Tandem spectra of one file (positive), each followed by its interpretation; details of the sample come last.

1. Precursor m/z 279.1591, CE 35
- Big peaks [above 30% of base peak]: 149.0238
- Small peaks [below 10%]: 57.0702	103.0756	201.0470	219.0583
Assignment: [M+H]+ of C16H22O4; probably Dibutyl phthalate, CCCCOC(=O)c1ccccc1C(=O)OCCCC or a near isomer. Class: Benzene and substituted derivatives. Elutes at 15 s.
Assigned peaks: m/z 149.0238 C8H5O3+; m/z 57.0702 C4H9+
Ranked candidates for C16H22O4 [M+H]+: Dibutyl phthalate, CCCCOC(=O)c1ccccc1C(=O)OCCCC 0.82; Diisobutyl phthalate, CC(C)COC(=O)c1ccccc1C(=O)OCC(C)C 0.06; none of these 0.12

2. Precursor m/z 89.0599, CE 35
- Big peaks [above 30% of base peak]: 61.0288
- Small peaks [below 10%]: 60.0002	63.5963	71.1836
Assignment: Ion C4H9O2+, likely [M+H]+ of C4H8O2; structure open. This scan alone may not settle the call. Elutes at 16 s.
Assigned peaks: m/z 61.0288 C2H5O2+
Ranked candidates for C4H8O2 [M+H]+: Ethyl acetate, CCOC(C)=O 0.47; Isopropyl formate, CC(C)OC=O 0.07; none of these 0.46

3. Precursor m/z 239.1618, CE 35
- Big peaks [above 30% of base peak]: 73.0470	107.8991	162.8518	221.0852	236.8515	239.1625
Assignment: Likely siloxane background ion. This scan alone may not settle the call. The spectrum may be mixed. Elutes at 18 s.

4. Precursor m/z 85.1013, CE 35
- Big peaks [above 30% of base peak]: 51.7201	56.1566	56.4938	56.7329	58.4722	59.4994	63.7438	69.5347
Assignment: The ion is C6H13+. This scan alone may not settle the call. Much of the strong signal is not assigned to this ion. The spectrum may be mixed. Elutes at 18 s.

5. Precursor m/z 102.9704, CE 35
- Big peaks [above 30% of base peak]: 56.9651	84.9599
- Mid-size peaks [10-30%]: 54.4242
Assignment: Likely inorganic or metal-containing ion. This scan alone may not settle the call. Elutes at 20 s.

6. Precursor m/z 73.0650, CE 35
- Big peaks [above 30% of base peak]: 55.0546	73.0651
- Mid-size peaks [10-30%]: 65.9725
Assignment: The ion is C4H9O+. Elutes at 20 s.
Assigned peaks: m/z 73.0651 C4H9O+ (precursor); m/z 55.0546 C4H7+
Ranked candidates for C4H8O [M+H]+: 2-methylpropanal, CC(C)C=O 0.14; Butanone, CCC(C)=O 0.07; none of these 0.79

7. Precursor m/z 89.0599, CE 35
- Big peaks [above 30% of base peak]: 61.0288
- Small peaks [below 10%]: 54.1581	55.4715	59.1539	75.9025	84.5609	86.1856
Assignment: The ion is C4H9O2+. Elutes at 21 s.
Assigned peaks: m/z 61.0288 C2H5O2+

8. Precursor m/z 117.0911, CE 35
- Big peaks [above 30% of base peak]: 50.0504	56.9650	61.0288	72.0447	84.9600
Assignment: Ion C6H13O2+, likely [M+H]+ of C6H12O2; structure open. Much of the strong signal is not assigned to this ion. The spectrum may be mixed. Elutes at 22 s.

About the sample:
Organism: Vibrio cholerae
Mass spectrometer: Thermo Fusion Orbitrap
Strain: N16961 background
Material: bacterial cells
Method: rp pos
This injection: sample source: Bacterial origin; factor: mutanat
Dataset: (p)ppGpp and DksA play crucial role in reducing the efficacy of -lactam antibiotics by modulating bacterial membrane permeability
